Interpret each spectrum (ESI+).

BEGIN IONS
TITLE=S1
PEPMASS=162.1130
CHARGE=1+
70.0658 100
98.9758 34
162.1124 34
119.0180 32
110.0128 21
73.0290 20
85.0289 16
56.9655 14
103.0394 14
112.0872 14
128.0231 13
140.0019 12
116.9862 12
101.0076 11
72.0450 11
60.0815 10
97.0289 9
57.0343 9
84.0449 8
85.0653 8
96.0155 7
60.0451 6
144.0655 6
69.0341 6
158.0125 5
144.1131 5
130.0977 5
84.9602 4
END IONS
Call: Ion formula C7H16NO3+; adduct and structure open. Elutes at 0.3 min.

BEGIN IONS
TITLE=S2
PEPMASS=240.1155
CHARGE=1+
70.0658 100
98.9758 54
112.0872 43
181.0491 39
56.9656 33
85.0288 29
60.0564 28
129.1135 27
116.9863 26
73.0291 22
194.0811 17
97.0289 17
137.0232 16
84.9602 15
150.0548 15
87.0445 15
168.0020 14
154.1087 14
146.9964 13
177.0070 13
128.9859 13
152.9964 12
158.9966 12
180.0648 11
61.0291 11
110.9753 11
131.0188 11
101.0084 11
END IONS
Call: Probably not a sample metabolite as such: calcium adduct ion, CaC10H20N2O2+. Elutes at 0.3 min.

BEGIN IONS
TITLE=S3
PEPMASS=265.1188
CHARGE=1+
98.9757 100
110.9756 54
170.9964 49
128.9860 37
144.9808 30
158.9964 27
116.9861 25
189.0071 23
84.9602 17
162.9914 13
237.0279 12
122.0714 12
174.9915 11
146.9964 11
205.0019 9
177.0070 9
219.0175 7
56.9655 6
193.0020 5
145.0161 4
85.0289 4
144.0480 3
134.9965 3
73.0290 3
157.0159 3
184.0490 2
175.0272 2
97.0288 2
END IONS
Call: Probably not a sample metabolite as such: calcium adduct ion, CaC7H21N4O4+. Elutes at 0.3 min.

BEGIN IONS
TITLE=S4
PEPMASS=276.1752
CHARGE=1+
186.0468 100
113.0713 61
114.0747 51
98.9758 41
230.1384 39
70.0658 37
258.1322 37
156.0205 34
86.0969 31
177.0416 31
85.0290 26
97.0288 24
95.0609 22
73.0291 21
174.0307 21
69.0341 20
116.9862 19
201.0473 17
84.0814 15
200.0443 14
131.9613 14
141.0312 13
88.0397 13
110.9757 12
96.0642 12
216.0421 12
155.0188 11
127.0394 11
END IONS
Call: Likely inorganic or metal-containing ion. A better scan would help confirm this. Elutes at 0.3 min.

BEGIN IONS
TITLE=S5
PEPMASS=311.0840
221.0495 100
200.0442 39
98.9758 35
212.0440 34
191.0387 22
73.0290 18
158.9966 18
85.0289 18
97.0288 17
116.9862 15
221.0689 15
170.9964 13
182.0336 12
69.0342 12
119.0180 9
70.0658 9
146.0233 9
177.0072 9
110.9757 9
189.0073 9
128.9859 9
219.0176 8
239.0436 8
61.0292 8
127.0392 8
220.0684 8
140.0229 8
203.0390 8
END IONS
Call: Probably not a sample metabolite as such: calcium adduct ion, CaC10H23O6S+. Elutes at 0.3 min.

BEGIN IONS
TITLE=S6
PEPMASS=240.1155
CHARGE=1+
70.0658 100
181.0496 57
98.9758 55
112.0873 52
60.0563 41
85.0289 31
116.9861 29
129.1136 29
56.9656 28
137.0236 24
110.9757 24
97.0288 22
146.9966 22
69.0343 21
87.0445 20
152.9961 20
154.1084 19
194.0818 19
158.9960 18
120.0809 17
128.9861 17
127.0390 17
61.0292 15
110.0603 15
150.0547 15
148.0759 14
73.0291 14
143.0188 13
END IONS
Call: Probably not a sample metabolite as such: calcium adduct ion, CaC10H20N2O2+. Elutes at 0.3 min.

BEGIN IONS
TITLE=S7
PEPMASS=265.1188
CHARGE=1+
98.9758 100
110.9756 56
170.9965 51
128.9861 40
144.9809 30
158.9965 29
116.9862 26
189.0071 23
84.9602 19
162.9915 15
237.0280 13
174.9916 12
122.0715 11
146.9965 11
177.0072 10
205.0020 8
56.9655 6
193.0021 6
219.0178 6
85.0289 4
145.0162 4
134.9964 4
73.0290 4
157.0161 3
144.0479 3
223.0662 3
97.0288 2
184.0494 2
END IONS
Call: Probably not a sample metabolite as such: calcium adduct ion, CaC7H21N4O4+. Elutes at 0.3 min.

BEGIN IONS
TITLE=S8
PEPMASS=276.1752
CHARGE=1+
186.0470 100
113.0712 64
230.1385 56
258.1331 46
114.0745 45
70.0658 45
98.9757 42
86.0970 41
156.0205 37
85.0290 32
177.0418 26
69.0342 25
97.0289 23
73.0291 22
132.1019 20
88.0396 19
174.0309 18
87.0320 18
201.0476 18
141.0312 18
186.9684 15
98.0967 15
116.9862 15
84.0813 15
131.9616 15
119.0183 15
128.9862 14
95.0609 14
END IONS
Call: Likely inorganic or metal-containing ion. A better scan would help confirm this. Elutes at 0.3 min.

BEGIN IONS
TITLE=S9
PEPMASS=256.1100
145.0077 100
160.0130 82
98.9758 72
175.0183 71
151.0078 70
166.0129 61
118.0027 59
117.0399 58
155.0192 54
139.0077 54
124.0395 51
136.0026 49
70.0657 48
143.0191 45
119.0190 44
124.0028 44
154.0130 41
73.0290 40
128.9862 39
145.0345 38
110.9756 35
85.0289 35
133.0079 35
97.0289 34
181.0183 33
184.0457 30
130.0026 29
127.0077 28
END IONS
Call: Likely inorganic or metal-containing ion. A better scan would help confirm this. Elutes at 0.3 min.

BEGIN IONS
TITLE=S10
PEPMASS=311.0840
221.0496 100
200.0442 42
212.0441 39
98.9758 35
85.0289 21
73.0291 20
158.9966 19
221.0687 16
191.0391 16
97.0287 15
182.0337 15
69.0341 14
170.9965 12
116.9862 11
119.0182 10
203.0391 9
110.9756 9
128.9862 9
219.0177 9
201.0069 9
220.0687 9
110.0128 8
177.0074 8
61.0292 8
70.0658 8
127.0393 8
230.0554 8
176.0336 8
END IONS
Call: Probably not a sample metabolite as such: calcium adduct ion, CaC10H23O6S+. Elutes at 0.3 min.

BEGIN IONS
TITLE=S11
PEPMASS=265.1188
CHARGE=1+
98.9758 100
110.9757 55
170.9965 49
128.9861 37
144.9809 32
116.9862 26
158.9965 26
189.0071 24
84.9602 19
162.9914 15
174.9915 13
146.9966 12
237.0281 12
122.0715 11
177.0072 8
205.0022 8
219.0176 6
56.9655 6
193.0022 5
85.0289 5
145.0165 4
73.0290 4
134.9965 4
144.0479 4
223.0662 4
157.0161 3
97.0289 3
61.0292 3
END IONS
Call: Probably not a sample metabolite as such: calcium adduct ion, CaC7H21N4O4+. Elutes at 0.3 min.

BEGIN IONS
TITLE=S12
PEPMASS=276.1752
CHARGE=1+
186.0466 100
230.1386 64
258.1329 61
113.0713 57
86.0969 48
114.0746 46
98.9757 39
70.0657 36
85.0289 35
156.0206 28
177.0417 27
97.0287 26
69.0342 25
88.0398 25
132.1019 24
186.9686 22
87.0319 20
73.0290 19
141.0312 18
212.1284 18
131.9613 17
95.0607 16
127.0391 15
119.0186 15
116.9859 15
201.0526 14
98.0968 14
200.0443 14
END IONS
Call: Likely inorganic or metal-containing ion. A better scan would help confirm this. Elutes at 0.3 min.

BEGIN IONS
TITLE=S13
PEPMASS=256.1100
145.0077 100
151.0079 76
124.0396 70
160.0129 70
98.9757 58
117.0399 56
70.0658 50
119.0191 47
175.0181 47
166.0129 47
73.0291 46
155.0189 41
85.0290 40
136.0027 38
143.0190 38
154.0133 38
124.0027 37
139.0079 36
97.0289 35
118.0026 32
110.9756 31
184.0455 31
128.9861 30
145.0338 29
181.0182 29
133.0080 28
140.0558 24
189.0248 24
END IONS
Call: Likely inorganic or metal-containing ion. A better scan would help confirm this. Elutes at 0.3 min.

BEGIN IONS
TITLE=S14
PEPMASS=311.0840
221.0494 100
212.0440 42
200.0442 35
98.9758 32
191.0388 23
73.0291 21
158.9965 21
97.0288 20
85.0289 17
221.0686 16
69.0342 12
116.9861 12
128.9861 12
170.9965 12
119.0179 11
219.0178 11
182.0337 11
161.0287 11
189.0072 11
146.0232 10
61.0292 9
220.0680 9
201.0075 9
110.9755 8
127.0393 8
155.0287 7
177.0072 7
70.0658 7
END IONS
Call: Probably not a sample metabolite as such: calcium adduct ion, CaC10H23O6S+. Elutes at 0.3 min.

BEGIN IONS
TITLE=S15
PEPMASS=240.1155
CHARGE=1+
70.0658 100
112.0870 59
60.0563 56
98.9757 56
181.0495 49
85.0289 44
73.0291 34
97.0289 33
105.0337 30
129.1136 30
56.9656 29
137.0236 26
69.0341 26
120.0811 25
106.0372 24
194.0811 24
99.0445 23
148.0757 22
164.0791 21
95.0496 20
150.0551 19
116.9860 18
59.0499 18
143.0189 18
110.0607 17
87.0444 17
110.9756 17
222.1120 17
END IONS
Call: Likely metal adduct ion. A better scan would help confirm this. Elutes at 0.3 min.

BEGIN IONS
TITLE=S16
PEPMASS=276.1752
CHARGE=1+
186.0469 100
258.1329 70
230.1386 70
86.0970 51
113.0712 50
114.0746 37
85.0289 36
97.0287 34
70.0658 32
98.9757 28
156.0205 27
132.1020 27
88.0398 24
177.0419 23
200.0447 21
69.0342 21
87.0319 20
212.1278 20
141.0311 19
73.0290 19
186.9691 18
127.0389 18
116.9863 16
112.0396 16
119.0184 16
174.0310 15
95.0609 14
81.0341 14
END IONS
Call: Likely inorganic or metal-containing ion. A better scan would help confirm this. Elutes at 0.3 min.

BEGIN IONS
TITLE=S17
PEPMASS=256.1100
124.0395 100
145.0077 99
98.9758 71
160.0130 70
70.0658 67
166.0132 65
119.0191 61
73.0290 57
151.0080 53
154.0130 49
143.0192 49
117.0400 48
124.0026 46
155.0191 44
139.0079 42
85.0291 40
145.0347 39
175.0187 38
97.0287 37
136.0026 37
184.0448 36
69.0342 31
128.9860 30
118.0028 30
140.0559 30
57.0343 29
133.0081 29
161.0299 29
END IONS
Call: Likely inorganic or metal-containing ion. A better scan would help confirm this. Elutes at 0.3 min.

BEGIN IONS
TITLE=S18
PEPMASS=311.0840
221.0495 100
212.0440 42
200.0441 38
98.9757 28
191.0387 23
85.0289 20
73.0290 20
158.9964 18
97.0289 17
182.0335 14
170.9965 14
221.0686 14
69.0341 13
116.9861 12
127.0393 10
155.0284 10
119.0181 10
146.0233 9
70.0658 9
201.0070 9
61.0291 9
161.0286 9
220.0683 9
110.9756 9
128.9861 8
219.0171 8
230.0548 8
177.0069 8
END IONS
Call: Probably not a sample metabolite as such: calcium adduct ion, CaC10H23O6S+. Elutes at 0.3 min.

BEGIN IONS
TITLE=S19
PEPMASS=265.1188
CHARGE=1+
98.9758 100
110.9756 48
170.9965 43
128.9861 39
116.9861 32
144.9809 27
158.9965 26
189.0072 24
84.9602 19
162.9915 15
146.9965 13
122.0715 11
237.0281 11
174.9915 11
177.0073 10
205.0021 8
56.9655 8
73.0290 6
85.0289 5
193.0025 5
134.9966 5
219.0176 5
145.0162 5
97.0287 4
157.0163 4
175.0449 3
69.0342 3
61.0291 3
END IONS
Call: Probably not a sample metabolite as such: calcium adduct ion, CaC7H21N4O4+. Elutes at 0.3 min.

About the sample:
Source given for the study: chemicals
Mass spectrometer: Q Exactive Plus
Preparation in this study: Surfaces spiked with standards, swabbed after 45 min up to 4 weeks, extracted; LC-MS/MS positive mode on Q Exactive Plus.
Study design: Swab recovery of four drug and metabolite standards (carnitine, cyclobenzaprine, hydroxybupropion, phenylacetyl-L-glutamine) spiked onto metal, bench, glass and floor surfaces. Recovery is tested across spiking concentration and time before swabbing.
Dose: 0.05 uM
Material: cyclobenzaprine
Time: 10080 min
Setting: Metal surface
Title: Swabbing Project Massive Documents data
